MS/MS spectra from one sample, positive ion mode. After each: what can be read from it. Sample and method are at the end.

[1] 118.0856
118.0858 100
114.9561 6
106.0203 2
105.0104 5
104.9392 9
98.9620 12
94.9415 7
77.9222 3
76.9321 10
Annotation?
Reads as inorganic or metal-containing ion. This scan alone may not settle the call. (p = 0.71). RT 427 s.

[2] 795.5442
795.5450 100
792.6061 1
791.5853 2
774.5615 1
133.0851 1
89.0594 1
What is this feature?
Ion formula probably C39H80NaO14+. This ion alone may not settle the call. RT 359 s.

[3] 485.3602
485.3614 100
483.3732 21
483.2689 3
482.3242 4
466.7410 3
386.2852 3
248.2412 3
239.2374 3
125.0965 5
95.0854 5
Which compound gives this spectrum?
Ion formula probably C29H50NaO4+. This ion alone may not settle the call. RT 449 s.

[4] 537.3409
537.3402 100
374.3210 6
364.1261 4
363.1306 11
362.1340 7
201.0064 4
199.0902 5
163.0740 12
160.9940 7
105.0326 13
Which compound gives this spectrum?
Ion formula probably C28H50NaO8+. This scan alone may not settle the call. RT 326 s.

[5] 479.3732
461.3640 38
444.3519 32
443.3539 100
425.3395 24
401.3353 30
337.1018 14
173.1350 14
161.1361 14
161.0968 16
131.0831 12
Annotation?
Ion formula C29H51O5+; adduct and structure open. RT 415 s.

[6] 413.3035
413.3091 16 precursor
392.1883 10
269.1938 18
251.1794 10 C19H23+ (loss of C8H18O3)
199.1472 13 C15H19+
135.0807 12 C9H11O+
119.0853 100 C9H11+
115.0750 15 C6H11O2+
107.0853 11 C8H11+
95.0849 10 C7H11+
Identity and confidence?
Ion formula probably C27H41O3+. This scan alone may not settle the call. (p = 0.84). RT 269 s.
Ranked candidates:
- Calcipotriol, C=C1C(=CC=C2CCCC3(C)C2CCC3C(C)C=CC(O)C2CC2)CC(O)CC1O as [M+H]+ (0.24)
- C=C1C(=CC=C2CCCC3(C)C2CCC3C(C)C=C=CC(C)(C)O)CC(O)CC1O as [M+H]+ (0.12)
- Ruscogenin, CC1CCC2(OC1)OC1CC3C4CC=C5CC(O)CC(O)C5(C)C4CCC3(C)C1C2C as [M+H-H2O]+ (0.08)
- not listed (0.56)

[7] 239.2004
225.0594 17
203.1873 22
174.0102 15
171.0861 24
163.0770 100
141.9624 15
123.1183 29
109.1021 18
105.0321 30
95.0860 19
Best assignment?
Ion formula probably C15H27O2+. Some main peaks are unassigned, so the spectrum may be mixed. RT 297 s.

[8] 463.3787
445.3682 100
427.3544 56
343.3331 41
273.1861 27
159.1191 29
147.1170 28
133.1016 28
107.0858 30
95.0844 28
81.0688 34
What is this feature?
Likely formula C29H50O4 ([M+H]+, ion C29H51O4+). RT 451 s.

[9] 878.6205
861.6253 15
860.6077 33 C46H86NO13+ (loss of H2O)
537.5095 33
536.5042 60 C34H66NO3+
521.5176 8
518.4886 13
282.2799 10 C18H36NO+
265.2680 15
264.2690 100 C18H34N+
252.2665 37
Annotation?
Tentatively the lipid Hex2Cer 34:1;O3 (C46H87NO14, [M+H]+). (p = 0.84). RT 497 s.

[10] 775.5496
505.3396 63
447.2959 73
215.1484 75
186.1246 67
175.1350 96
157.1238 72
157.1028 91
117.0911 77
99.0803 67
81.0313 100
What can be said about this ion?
By mass alone: 117.0911 C6H13O2+, 99.0803 C6H11O+. RT 508 s.

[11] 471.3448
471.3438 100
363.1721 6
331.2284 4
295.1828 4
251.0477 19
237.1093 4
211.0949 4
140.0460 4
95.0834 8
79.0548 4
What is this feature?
Ion formula probably C28H48NaO4+. RT 434 s.

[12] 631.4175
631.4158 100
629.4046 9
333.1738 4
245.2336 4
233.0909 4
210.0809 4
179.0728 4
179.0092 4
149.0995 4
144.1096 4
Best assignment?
Ion formula C35H60NaO8+; adduct and structure open. This ion alone may not settle the call. RT 418 s.

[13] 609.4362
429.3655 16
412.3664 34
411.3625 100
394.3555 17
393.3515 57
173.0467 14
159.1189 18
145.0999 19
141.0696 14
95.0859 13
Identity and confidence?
Ion formula C35H61O8+; adduct and structure open. RT 420 s.

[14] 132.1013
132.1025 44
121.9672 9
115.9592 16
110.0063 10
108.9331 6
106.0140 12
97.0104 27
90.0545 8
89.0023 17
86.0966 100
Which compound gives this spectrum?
Losses from the precursor: CH2O2 to 86.0966. By mass alone: 90.0545 C3H8NO2+, 86.0966 C5H12N+. RT 493 s.

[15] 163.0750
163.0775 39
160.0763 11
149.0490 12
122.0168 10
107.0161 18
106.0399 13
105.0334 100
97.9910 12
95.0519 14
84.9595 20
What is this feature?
Ion formula C10H11O2+; adduct and structure open. This scan alone may not settle the call. RT 262 s.

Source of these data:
Organism: Homo sapiens
MS platform: maXis
Preparation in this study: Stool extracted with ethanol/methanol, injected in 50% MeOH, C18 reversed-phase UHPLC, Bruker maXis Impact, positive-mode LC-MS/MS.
Extract: ethanol extraction
Material: stool
Recent antibiotic use: <1 month
Dataset: CMI - UVA Fecal Metabolomics 10.11.2018
Tags: CMI, GNPS, Fecal, Metabolomics
